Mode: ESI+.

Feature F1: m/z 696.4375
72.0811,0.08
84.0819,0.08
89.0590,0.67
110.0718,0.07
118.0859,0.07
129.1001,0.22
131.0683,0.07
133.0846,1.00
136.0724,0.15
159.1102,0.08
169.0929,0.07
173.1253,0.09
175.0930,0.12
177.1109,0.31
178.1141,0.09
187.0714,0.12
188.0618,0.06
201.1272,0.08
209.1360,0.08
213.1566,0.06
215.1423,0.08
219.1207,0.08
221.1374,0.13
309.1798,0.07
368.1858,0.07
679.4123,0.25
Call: [M+NH4]+ of C30H62O16, probably HO-PEG15-OH, OCCOCCOCCOCCOCCOCCOCCOCCOCCOCCOCCOCCOCCOCCOCCO. Class: Organooxygen compounds. Eluted at 212 s.
Ranked candidates for C30H62O16 [M+NH4]+: HO-PEG15-OH, OCCOCCOCCOCCOCCOCCOCCOCCOCCOCCOCCOCCOCCOCCOCCO (0.85); something else (0.15)
Peaks: 89.0590: C4H9O2+ (piece *CCOCCO); 133.0846: C6H13O3+ (piece *CCOCCOCCO); 177.1109: C8H17O4+ (piece *CCOCCOCCOCCO); 201.1272: C14H17O+; 215.1423: C15H19O+; 219.1207: C10H19O5+; 221.1374: C10H21O5+ (piece *CCOCCOCCOCCOCCO)

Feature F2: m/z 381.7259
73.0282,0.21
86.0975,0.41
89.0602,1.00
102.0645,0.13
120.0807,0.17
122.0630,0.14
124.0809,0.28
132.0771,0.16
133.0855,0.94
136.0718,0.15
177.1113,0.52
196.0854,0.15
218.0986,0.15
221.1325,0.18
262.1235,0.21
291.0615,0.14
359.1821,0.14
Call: By mass alone: 133.0855 C6H13O3+, 120.0807 C8H10N+, 73.0282 C3H5O2+. Formula: undetermined. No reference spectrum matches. Eluted at 216 s.

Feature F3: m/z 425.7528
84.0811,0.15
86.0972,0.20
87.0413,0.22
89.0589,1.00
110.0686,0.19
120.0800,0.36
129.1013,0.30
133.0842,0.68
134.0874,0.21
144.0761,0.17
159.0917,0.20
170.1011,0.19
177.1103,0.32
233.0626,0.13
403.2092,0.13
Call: By mass alone: 120.0800 C8H10N+, 89.0589 C4H9O2+, 84.0811 C5H10N+. Formula: undetermined. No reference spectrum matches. Eluted at 224 s.

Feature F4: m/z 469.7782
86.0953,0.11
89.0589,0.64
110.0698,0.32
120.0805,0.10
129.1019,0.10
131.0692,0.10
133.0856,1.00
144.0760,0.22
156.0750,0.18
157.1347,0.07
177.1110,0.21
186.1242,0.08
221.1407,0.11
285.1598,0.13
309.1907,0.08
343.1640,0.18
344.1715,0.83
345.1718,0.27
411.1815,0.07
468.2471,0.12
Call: By mass alone: 133.0856 C6H13O3+, 129.1019 C6H13N2O+, 120.0805 C8H10N+, 110.0698 C5H8N3+, 89.0589 C4H9O2+, 86.0953 C5H12N+. Formula: undetermined. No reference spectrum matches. Eluted at 230 s.

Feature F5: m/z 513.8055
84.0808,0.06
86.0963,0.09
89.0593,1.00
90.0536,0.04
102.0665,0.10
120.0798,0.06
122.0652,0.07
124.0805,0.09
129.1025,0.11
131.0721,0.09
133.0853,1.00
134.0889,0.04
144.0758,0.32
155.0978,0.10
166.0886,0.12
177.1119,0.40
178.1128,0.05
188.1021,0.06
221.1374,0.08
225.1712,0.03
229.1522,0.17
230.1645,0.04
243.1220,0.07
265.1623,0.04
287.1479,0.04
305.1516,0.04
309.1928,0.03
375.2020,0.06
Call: By mass alone: 144.0758 C5H10N3O2+, 133.0853 C6H13O3+, 120.0798 C8H10N+, 89.0593 C4H9O2+, 86.0963 C5H12N+, 84.0808 C5H10N+. Formula: undetermined. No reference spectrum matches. Eluted at 235 s.

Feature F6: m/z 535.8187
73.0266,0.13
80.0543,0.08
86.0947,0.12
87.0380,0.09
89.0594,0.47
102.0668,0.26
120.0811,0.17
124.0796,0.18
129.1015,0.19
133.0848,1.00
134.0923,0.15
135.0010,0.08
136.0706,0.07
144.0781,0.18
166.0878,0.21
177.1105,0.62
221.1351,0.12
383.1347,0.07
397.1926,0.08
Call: By mass alone: 129.1015 C6H13N2O+, 89.0594 C4H9O2+. Formula: undetermined. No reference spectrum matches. Eluted at 238 s.

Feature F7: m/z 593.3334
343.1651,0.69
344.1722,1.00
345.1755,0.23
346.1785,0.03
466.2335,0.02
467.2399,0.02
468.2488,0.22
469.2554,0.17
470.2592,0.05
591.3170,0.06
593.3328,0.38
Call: Likely formula C33H44N4O6 ([M+H]+, ion C33H45N4O6+). Class: Tetrapyrroles and derivatives. Eluted at 245 s.
Ranked candidates for C33H44N4O6 [M+H]+: CCC1=C(C)C(=O)NC1CC1=NC(=Cc2[nH]c(CC3NC(=O)C(CC)C3C)c(C)c2CCC(=O)O)C(CCC(=O)O)=C1C (in silico) (0.12); CCC=C(C)C(Cc1[nH]c(C=C2N=C(CC3NC(=O)C(C)=C3CC)C(C)=C2CCC(=O)O)c(CCC(=O)O)c1C)NC=O (0.04); something else (0.84)
Peaks: 343.1651: C22H21N3O+•; 344.1722: C22H22N3O+; 469.2554: C28H37O6+; 593.3328: C33H45N4O6+ precursor

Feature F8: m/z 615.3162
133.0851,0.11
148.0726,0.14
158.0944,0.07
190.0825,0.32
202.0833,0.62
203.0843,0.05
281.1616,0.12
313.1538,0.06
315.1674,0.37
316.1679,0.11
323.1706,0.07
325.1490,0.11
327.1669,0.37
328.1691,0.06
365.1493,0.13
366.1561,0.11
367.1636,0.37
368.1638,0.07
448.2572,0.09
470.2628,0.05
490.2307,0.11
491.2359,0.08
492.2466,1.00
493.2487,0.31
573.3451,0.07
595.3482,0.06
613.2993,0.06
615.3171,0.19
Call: [M+Na]+ of C33H44N4O6; best candidate, uncertain: Urobilinogen, CCC1=C(C)C(Cc2[nH]c(Cc3[nH]c(CC4NC(=O)C(C)=C4CC)c(C)c3CCC(=O)O)c(CCC(=O)O)c2C)NC1=O. Eluted at 247 s.
Ranked candidates for C33H44N4O6 [M+Na]+: Urobilinogen, CCC1=C(C)C(Cc2[nH]c(Cc3[nH]c(CC4NC(=O)C(C)=C4CC)c(C)c3CCC(=O)O)c(CCC(=O)O)c2C)NC1=O (0.52); CCC1=C(C)C(Cc2[nH]c(Cc3[nH]c(CC4NC(=O)C(CC)=C4C)c(C)c3CCC(=O)O)c(CCC(=O)O)c2C)NC1=O (0.07); something else (0.41)
Peaks: 148.0726: C7H11NNaO+; 190.0825: C9H13NNaO2+; 202.0833: C10H13NNaO2+; 281.1616: C16H22N2NaO+; 366.1561: C22H21N3NaO+; 368.1638: C25H22NO2+; 615.3171: C33H44N4NaO6+ precursor

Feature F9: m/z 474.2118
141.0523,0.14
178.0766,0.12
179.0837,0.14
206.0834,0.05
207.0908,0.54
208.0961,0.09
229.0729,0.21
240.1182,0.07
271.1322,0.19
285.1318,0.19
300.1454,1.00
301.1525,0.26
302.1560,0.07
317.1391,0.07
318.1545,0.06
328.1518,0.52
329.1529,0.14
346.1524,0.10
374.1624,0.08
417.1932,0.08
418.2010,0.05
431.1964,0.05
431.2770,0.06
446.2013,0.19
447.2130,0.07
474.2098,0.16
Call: [M+Na]+ of C24H29N5O4, probably Valeryl-4-hydroxyvalsartan, CC(O)CCC(=O)N(Cc1ccc(-c2ccccc2-c2nn[nH]n2)cc1)C(C(=O)O)C(C)C. Eluted at 261 s.
Ranked candidates for C24H29N5O4 [M+Na]+: Valeryl-4-hydroxyvalsartan, CC(O)CCC(=O)N(Cc1ccc(-c2ccccc2-c2nn[nH]n2)cc1)C(C(=O)O)C(C)C (0.71); something else (0.29)
Peaks: 178.0766: C14H10+•; 179.0837: C14H11+; 207.0908: C14H11N2+; 229.0729: C14H10N2Na+; 271.1322: C17H19O3+; 300.1454: C18H19N3Na+; 301.1525: C17H21N2O3+; 328.1518: C18H19N5Na+; 474.2098: C24H29N5NaO4+ precursor

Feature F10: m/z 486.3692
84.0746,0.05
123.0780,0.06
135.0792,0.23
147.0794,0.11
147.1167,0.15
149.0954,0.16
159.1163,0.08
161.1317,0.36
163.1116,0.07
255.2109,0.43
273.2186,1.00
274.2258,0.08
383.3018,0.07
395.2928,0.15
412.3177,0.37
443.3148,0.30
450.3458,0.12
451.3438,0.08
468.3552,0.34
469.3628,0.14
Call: Losses from the precursor: H2O to 468.3552, 2 H2O to 450.3458. By mass alone: 163.1116 C11H15O+, 161.1317 C12H17+, 159.1163 C12H15+, 149.0954 C10H13O+, 147.1167 C11H15+. Formula: undetermined. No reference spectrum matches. Eluted at 269 s.

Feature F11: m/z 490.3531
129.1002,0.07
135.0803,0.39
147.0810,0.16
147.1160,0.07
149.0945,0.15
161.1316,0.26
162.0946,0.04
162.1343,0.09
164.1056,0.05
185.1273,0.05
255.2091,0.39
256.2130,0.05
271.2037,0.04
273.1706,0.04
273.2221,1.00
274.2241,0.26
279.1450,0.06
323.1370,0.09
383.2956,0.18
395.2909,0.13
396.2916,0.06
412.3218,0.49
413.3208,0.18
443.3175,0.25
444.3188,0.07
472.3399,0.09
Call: The ion is C29H48NO5+. A better scan would help confirm this. Eluted at 269 s.

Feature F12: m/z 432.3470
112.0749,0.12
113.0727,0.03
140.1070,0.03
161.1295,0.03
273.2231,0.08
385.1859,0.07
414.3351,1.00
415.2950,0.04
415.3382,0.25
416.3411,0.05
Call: The ion is C27H46NO3+. A better scan would help confirm this. Eluted at 270 s.
Peaks: 112.0749: C6H10NO+; 414.3351: C27H44NO2+ loss of H2O

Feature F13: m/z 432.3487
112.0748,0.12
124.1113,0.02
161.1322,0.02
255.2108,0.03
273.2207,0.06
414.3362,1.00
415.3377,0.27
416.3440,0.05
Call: Tentatively CC1CNC2C(C)C3C(CC4C5CCC6CC(O)CCC6(C)C5CCC43C)OC2(O)C1 or a related isomer (C27H45NO3, [M+H]+). Class: Steroids and steroid derivatives. Eluted at 272 s.
Ranked candidates for C27H45NO3 [M+H]+: CC1CNC2C(C)C3C(CC4C5CCC6CC(O)CCC6(C)C5CCC43C)OC2(O)C1 (0.35); CC1CNC2(CC1O)OC1CC3C4CCC5CC(O)CCC5(C)C4CCC3(C)C1C2C (0.06); Peimine, CC1CCC2N(C1)CC1C3CC4C(CC(O)C5CC(O)CCC54C)C3CCC1C2(C)O (0.03); something else (0.56)
Peaks: 112.0748: C6H10NO+; 273.2207: C19H29O+; 414.3362: C27H44NO2+ loss of H2O

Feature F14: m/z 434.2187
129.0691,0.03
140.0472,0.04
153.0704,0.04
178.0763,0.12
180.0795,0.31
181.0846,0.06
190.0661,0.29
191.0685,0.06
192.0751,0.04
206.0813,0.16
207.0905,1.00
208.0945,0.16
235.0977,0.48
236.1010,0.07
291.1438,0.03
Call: The ion is C24H28N5O3+. Eluted at 307 s.
Ranked candidates: Valeryl-4-hydroxyvalsartan, CC(O)CCC(=O)N(Cc1ccc(-c2ccccc2-c2nn[nH]n2)cc1)C(C(=O)O)C(C)C as [M+H-H2O]+ (0.30); C=CCCC(=O)N(Cc1ccc(-c2ccccc2-c2nn[nH]n2)cc1)C(C(=O)O)C(C)C as [M+H]+ (0.27); something else (0.43)
Peaks: 178.0763: C14H10+•; 180.0795: C13H10N+; 192.0751: C9H10N3O2+; 207.0905: C14H11N2+; 235.0977: C16H13NO+•

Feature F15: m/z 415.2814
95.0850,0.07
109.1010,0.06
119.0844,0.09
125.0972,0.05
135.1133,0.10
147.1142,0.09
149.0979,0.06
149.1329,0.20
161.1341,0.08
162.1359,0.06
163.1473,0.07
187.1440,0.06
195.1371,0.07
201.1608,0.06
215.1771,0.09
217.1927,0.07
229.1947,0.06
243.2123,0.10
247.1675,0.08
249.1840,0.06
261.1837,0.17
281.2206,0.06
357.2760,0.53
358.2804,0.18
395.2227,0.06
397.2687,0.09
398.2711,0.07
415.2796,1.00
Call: Likely formula C24H40O4 ([M+Na]+, ion C24H40NaO4+). Eluted at 332 s.
Ranked candidates for C24H40O4 [M+Na]+: Deoxycholic acid, CC(CCC(=O)O)C1CCC2C3CCC4CC(O)CCC4(C)C3CC(O)C12C (0.19); Isodeoxycholic acid, CC(CCC(=O)O)C1CCC2C3C(O)CC4CCCCC4(C)C3CC(O)C12C (0.09); CC(CCC(=O)O)C1CCC2C3CCC4CC(O)CCC4(C)C3C(O)CC12C (0.06); CC(CCC(=O)O)C1CC(O)C2C3CCC4CC(O)CCC4(C)C3CCC12C (0.04); 1beta,3alpha-Dihydroxy-5beta-cholan-24-oic Acid, CC(CCC(=O)O)C1CCC2C3CCC4CC(O)CC(O)C4(C)C3CCC12C (0.03); something else (0.59)
Peaks: 95.0850: C7H11+; 109.1010: C8H13+; 119.0844: C9H11+; 163.1473: C12H19+; 195.1371: C12H19O2+; 215.1771: C16H23+; 229.1947: C17H25+; 247.1675: C16H23O2+; 249.1840: C16H25O2+; 261.1837: C17H25O2+; 397.2687: C24H38NaO3+ loss of H2O; 415.2796: C24H40NaO4+ precursor

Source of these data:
Organism: Homo sapiens
Acquired on: maXis
Preparation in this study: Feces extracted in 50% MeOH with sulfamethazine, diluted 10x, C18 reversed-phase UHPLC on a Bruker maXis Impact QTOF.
Sample: material: feces; clinical group: HIV infection with opioid and methamphetamine addiction; treatment: no buffer; extract: 50% methanol; method: C18 RP-UHPLC, Bruker maXis Impact
Data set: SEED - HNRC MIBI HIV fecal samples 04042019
